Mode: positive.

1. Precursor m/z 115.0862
strong (>30%): 115.0865 [C5H11N2O+ precursor]
medium (5-30%): 58.0654 [C3H8N+ loss of C2H3NO] 87.0916 [C4H11N2+ loss of CO]
weak (<5%): 56.0498 [C3H6N+ loss of C2H5NO]
Tentatively 1,3-Dimethyl-2-imidazolidinone, CN1CCN(C)C1=O (C5H10N2O, [M+H]+). (p = 0.68). Retention 315 s.
Ranked candidates for C5H10N2O [M+H]+: 1,3-Dimethyl-2-imidazolidinone, CN1CCN(C)C1=O, p=0.68; 1-methylpiperazin-2-one, CN1CCNCC1=O, p=0.07; not listed, p=0.25

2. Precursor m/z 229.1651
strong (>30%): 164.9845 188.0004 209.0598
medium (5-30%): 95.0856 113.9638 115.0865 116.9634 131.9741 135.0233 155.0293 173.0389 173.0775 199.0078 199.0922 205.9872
The ion is C10H21N4O2+. This scan alone may not settle the call. Much of the strong signal is not assigned to this ion. Retention 315 s.

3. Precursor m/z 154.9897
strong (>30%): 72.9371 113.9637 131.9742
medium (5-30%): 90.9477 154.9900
Likely inorganic or metal-containing ion. (p = 0.80). Retention 315 s.

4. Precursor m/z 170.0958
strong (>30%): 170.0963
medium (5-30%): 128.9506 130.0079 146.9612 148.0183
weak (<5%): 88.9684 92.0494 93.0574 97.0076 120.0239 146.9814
Tentative composition C12H12N+. Retention 316 s.

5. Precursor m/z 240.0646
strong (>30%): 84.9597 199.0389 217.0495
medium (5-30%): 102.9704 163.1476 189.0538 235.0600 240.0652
Likely calcium adduct ion: CaC8H14N3O3+. (p = 0.84). Retention 317 s.

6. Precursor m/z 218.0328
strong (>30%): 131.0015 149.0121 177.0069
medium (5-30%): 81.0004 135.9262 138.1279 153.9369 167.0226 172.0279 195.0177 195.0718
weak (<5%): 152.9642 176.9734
Likely metal adduct ion. This scan alone may not settle the call. (p = 0.82). Retention 317 s.

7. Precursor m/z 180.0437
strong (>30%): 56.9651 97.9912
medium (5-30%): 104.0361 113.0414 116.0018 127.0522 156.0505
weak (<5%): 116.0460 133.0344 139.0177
Likely calcium adduct ion: CaC6H10N3O+. (p = 0.94). Retention 318 s.

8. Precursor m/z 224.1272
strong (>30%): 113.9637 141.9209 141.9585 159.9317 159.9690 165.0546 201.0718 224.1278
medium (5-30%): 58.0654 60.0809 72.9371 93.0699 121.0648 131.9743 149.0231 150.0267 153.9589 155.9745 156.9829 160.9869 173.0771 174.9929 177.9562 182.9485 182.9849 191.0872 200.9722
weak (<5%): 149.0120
Tentative composition C12H18NO3+. The call may need more than this one scan. Much of the strong signal is not assigned to this ion. Retention 318 s.

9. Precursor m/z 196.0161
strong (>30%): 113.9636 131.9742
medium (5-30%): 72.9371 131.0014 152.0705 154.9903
Likely iron adduct ion: FeC6H10N3O+. (p = 0.86). Retention 318 s.

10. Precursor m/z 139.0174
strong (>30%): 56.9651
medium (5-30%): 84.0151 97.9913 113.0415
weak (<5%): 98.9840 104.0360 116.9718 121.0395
Likely calcium adduct ion: CaC4H7N2O+. (p = 0.92). Retention 318 s.

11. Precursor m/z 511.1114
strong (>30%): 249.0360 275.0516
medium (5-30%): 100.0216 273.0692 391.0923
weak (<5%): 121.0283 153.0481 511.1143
Tentative formulas, best first: C20H23N4O10S+, score 0.25. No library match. Retention 319 s.

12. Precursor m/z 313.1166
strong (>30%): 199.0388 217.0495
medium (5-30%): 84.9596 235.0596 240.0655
Tentative formulas, best first: C17H17N2O4+, score 0.52. If right, neutral C17H16N2O4, [M+H]+. Assuming C17H17N2O4+: fragment formulas: 240.0655 C14H10NO3+, 217.0495 C12H9O4+, 199.0388 C12H7O3+. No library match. Retention 319 s.

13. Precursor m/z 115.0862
strong (>30%): 115.0865 [C5H11N2O+ precursor]
medium (5-30%): 58.0654 [C3H8N+ loss of C2H3NO] 87.0916 [C4H11N2+ loss of CO]
weak (<5%): 56.0498 [C3H6N+ loss of C2H5NO]
Tentatively 1,3-Dimethyl-2-imidazolidinone, CN1CCN(C)C1=O (C5H10N2O, [M+H]+). (p = 0.68). Retention 320 s.
Ranked candidates for C5H10N2O [M+H]+: 1,3-Dimethyl-2-imidazolidinone, CN1CCN(C)C1=O, p=0.68; 1-methylpiperazin-2-one, CN1CCNCC1=O, p=0.07; not listed, p=0.25

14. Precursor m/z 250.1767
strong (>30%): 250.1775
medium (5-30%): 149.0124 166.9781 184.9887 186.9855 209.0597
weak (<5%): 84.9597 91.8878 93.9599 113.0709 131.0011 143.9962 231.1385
The ion is C13H25NNaO2+. This ion alone may not settle the call. Retention 320 s.

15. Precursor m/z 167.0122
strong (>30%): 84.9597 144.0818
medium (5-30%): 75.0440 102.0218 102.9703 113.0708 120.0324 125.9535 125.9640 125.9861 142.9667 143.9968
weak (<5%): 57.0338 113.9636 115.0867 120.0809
Likely calcium adduct ion: CaC5H7N2O2+. (p = 0.60). Retention 321 s.

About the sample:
Organism or sample type: Hylobates lar
Mass spectrometer: Q Exactive
Sample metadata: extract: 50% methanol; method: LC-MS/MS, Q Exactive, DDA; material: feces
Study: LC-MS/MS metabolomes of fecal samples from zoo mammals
Tags: Feces
